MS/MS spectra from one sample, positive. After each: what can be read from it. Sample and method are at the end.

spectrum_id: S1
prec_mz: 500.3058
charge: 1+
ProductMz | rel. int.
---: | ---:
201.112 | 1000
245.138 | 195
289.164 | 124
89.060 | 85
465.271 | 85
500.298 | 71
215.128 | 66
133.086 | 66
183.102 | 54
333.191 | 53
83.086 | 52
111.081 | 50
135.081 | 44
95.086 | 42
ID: C22H46NO11+; most likely C22H42O11 as [M+NH4]+. No structure assigned. tR 6.0 min.
Fragment ions: m/z 83.086 C6H11+; m/z 89.060 C4H9O2+; m/z 95.086 C7H11+; m/z 111.081 C7H11O+; m/z 135.081 C9H11O+; m/z 183.102 C10H15O3+; m/z 201.112 C10H17O4+; m/z 215.128 C11H19O4+; m/z 465.271 C22H41O10+ (loss of H2O + NH3)

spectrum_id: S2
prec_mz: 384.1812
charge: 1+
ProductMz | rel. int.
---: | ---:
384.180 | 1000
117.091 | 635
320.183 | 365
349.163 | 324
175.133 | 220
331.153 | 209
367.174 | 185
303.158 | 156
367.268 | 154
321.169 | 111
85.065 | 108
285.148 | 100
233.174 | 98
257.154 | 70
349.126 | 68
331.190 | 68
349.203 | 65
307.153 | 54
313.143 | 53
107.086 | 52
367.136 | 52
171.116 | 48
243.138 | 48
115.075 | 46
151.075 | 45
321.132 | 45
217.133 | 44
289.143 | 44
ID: Low-mass fragments fit 117.091 C6H13O2+, 115.075 C6H11O2+, 107.086 C8H11+, 85.065 C5H9O+. tR 6.2 min.

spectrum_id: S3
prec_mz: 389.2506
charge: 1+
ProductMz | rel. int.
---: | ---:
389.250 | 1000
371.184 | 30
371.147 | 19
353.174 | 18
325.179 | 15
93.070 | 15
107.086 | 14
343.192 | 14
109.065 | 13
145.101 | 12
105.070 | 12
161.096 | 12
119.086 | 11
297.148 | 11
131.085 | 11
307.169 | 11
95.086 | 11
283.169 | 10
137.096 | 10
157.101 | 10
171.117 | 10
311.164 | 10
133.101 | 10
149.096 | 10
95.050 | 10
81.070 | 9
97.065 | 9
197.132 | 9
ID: Low-mass fragments fit 149.096 C10H13O+, 145.101 C11H13+, 137.096 C9H13O+, 131.085 C10H11+, 119.086 C9H11+, 109.065 C7H9O+, 107.086 C8H11+, 105.070 C8H9+, 97.065 C6H9O+, 95.086 C7H11+, 95.050 C6H7O+, 93.070 C7H9+, 81.070 C6H9+. tR 6.3 min.

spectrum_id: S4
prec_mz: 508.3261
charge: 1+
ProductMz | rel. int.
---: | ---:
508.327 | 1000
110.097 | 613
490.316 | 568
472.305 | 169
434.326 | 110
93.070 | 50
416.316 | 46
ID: C28H46NO7+; most likely C28H45NO7 as [M+H]+. No structure assigned. tR 6.3 min.

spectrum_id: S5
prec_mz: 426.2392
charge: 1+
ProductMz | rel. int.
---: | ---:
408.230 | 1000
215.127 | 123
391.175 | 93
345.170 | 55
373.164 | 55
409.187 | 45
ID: Mass differences fit H2O to 408.230. Candidate ion formulas, none certain: C24H32N3O4+ 0.58. Top candidate: [M+H]+ of C24H31N3O4. tR 6.4 min.

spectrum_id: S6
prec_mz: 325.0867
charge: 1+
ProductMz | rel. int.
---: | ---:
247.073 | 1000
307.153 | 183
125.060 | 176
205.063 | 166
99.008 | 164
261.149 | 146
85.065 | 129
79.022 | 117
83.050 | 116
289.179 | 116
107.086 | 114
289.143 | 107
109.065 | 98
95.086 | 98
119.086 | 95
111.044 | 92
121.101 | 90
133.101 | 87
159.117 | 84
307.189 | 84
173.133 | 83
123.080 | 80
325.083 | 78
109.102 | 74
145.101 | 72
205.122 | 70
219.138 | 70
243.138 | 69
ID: Low-mass fragments fit 173.133 C13H17+, 159.117 C12H15+, 145.101 C11H13+, 125.060 C7H9O2+, 123.080 C8H11O+, 119.086 C9H11+, 111.044 C6H7O2+, 109.102 C8H13+, 109.065 C7H9O+, 107.086 C8H11+, 99.008 C4H3O3+, 95.086 C7H11+, 85.065 C5H9O+, 83.050 C5H7O+. tR 6.7 min.

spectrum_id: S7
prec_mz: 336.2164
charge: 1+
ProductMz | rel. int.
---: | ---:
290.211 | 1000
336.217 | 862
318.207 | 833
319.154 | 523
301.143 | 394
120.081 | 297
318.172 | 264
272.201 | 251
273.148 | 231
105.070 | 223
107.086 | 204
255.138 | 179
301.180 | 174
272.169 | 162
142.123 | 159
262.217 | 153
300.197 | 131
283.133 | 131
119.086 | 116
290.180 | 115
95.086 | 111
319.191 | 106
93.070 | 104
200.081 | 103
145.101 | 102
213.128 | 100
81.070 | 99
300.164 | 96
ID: Composition C19H30NO4+; not identified further. tR 6.8 min.
Fragment ions: m/z 81.070 C6H9+; m/z 93.070 C7H9+; m/z 95.086 C7H11+; m/z 105.070 C8H9+; m/z 107.086 C8H11+; m/z 119.086 C9H11+; m/z 120.081 C8H10N+; m/z 142.123 C8H16NO+ (loss of C11H14O3); m/z 145.101 C11H13+ (loss of C8H17NO4); m/z 262.217 C17H28NO+ (loss of C2H2O3); m/z 272.201 C18H26NO+ (loss of CH2O2 + H2O); m/z 273.148 C17H21O3+ (loss of C2H9NO); m/z 300.197 C19H26NO2+ (loss of 2 H2O); m/z 301.180 C19H25O3+ (loss of H2O + NH3); m/z 318.207 C19H28NO3+ (loss of H2O); m/z 319.191 C19H27O4+ (loss of NH3); m/z 336.217 C19H30NO4+ precursor

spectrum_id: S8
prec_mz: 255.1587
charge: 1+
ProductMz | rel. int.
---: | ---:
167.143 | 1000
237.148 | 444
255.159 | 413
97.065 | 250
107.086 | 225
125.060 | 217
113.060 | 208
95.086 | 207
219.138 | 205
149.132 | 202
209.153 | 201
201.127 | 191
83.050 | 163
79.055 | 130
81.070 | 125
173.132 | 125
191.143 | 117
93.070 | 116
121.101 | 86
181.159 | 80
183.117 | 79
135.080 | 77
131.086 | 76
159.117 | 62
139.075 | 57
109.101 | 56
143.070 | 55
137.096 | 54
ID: C14H23O4+; most likely C14H22O4 as [M+H]+. No structure assigned. tR 7.0 min.
Fragment ions: m/z 79.055 C6H7+ (loss of C8H16O4); m/z 81.070 C6H9+ (loss of C8H14O4); m/z 83.050 C5H7O+ (loss of C9H16O3); m/z 93.070 C7H9+ (loss of C7H14O4); m/z 95.086 C7H11+ (loss of C7H12O4); m/z 97.065 C6H9O+ (loss of C8H14O3); m/z 107.086 C8H11+ (loss of C6H12O4); m/z 109.101 C8H13+ (loss of C6H10O4); m/z 113.060 C6H9O2+ (loss of C8H14O2); m/z 125.060 C7H9O2+ (loss of C7H14O2); m/z 131.086 C10H11+ (loss of C4H12O4); m/z 135.080 C9H11O+ (loss of C5H12O3); m/z 137.096 C9H13O+ (loss of C5H10O3); m/z 139.075 C8H11O2+ (loss of C6H12O2); m/z 143.070 C7H11O3+ (loss of C7H12O); m/z 149.132 C11H17+ (loss of C3H6O4); m/z 159.117 C12H15+ (loss of C2H8O4); m/z 167.143 C11H19O+ (loss of C3H4O3); m/z 173.132 C13H17+ (loss of CH6O4); m/z 181.159 C12H21O+ (loss of C2H2O3); m/z 183.117 C14H15+ (loss of H8O4); m/z 191.143 C13H19O+ (loss of CH2O2 + H2O); m/z 201.127 C14H17O+ (loss of 3 H2O); m/z 209.153 C13H21O2+ (loss of CH2O2); m/z 219.138 C14H19O2+ (loss of 2 H2O); m/z 237.148 C14H21O3+ (loss of H2O); m/z 255.159 C14H23O4+ precursor

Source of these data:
Source given for the study: environmental samples
MS platform: Q Exactive
Sample: storage ph: 7; dose: 0 ng; material: seawater extracted on PPL resin; time: 20 h; treatment: xenobiotic mix spike; setting: coastal seawater pier
Title: Ocean Xenobiotoc PPL Extraction Efficiency Experiment
MassIVE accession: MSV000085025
